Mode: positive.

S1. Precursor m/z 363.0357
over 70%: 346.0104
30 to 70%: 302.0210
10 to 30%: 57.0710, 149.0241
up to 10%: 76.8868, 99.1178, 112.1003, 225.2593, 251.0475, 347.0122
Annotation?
No confident match or formula. Retention time: 12.4 min.

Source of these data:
Organism: Avena barbata
Mass spectrometer: Q Exactive
Preparation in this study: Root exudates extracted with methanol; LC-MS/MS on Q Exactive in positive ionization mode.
Material: root exudate
Method: positive mode, MS/MS, Q Exactive
Extract: methanol
Setting: hydroponic culture
Time: 12 weeks
Dataset: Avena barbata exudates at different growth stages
Keywords: Plant exudates, LCMS, Avena
